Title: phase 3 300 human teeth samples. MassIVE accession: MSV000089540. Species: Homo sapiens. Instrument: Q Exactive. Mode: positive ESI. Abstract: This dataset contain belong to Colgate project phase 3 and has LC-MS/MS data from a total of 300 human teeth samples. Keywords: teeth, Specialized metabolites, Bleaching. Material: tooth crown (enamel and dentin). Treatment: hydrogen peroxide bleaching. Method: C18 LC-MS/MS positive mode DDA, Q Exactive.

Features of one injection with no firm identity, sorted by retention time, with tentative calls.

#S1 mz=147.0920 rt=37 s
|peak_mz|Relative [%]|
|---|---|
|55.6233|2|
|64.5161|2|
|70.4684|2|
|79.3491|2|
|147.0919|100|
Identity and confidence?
Tentative composition C9H11N2+. A better scan would help confirm this.

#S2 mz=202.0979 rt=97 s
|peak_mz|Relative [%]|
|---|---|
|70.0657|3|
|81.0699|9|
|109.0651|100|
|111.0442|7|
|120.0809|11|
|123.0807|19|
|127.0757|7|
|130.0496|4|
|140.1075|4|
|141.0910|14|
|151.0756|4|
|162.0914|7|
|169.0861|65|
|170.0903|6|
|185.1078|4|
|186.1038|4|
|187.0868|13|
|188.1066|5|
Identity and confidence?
Small ions: 141.0910 C8H13O2+, 127.0757 C7H11O2+, 123.0807 C8H11O+, 120.0809 C8H10N+, 109.0651 C7H9O+, 81.0699 C6H9+. No confident formula. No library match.

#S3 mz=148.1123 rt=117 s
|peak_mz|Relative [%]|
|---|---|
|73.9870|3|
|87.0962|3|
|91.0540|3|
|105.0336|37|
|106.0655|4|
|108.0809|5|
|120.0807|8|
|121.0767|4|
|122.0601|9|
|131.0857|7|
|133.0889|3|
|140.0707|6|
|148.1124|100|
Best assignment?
Ion formula C10H14N+; adduct and structure open.

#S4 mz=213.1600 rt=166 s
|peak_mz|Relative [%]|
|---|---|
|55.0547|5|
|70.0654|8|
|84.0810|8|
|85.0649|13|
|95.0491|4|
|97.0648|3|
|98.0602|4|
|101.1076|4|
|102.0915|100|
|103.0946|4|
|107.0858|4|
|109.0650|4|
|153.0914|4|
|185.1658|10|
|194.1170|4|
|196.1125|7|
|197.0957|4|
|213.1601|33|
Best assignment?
Ion C11H21N2O2+, likely [M+H]+ of C11H20N2O2; structure open. (p = 0.71).
Peak assignments: m/z 213.1601 C11H21N2O2+ (precursor); m/z 185.1658 C10H21N2O+ loss of CO; m/z 109.0650 C7H9O+ loss of C4H12N2O; m/z 102.0915 C5H12NO+ loss of C6H9NO; m/z 101.1076 C5H13N2+ loss of C6H8O2; m/z 85.0649 C5H9O+ loss of C6H12N2O; m/z 84.0810 C5H10N+ loss of C6H11NO2; m/z 70.0654 C4H8N+ loss of C7H13NO2; m/z 55.0547 C4H7+ loss of C7H14N2O2

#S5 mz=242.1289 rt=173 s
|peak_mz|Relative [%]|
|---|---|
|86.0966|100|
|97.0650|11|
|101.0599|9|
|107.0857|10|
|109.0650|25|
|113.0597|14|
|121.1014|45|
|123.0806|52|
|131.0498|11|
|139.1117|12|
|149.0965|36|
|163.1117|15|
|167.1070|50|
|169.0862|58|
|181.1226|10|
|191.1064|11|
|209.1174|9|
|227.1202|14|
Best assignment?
Small ions: 163.1117 C11H15O+, 139.1117 C9H15O+, 123.0806 C8H11O+, 121.1014 C9H13+, 109.0650 C7H9O+, 107.0857 C8H11+, 97.0650 C6H9O+, 86.0966 C5H12N+. Commonly read as 86.0966 (leucine or isoleucine immonium), though other structures fit. No confident formula. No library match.

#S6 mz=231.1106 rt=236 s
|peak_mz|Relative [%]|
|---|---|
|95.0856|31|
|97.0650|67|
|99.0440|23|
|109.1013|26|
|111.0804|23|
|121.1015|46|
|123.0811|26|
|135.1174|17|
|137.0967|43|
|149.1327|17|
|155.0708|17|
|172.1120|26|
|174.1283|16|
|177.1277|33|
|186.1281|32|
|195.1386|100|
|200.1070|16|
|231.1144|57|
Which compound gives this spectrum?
Ion C11H16N2NaO2+, likely [M+Na]+ of C11H16N2O2; structure open. This ion alone may not settle the call. (p = 0.87).
Peak assignments: m/z 155.0708 C9H10NNa+•; m/z 137.0967 C9H13O+ loss of C2H3N2NaO; m/z 135.1174 C10H15+ loss of CHN2NaO2; m/z 123.0811 C8H11O+ loss of C3H5N2NaO; m/z 121.1015 C9H13+ loss of C2H3N2NaO2; m/z 111.0804 C7H11O+ loss of C4H5N2NaO; m/z 109.1013 C8H13+ loss of C3H3N2NaO2; m/z 99.0440 C5H7O2+ loss of C6H9N2Na; m/z 97.0650 C6H9O+ loss of C5H7N2NaO; m/z 95.0856 C7H11+ loss of C4H5N2NaO2

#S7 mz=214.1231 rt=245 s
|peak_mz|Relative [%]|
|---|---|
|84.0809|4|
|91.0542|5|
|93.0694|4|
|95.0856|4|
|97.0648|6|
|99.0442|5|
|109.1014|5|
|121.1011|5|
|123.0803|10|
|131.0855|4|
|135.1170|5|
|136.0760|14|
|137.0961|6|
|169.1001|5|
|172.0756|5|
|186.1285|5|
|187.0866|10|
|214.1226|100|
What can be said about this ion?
Ion C14H16NO+, likely [M+H]+ of C14H15NO; structure open. (p = 0.73).
Peak assignments: m/z 214.1226 C14H16NO+ (precursor); m/z 186.1285 C13H16N+ loss of CO; m/z 172.0756 C11H10NO+ loss of C3H6; m/z 137.0961 C9H13O+ loss of C5H3N; m/z 136.0760 C8H10NO+ loss of C6H6; m/z 131.0855 C10H11+ loss of C4H5NO; m/z 123.0803 C8H11O+ loss of C6H5N; m/z 121.1011 C9H13+ loss of C5H3NO; m/z 109.1014 C8H13+ loss of C6H3NO; m/z 97.0648 C6H9O+ loss of C8H7N; m/z 95.0856 C7H11+ loss of C7H5NO; m/z 93.0694 C7H9+ loss of C7H7NO; m/z 91.0542 C7H7+ loss of C7H9NO; m/z 84.0809 C5H10N+ loss of C9H6O
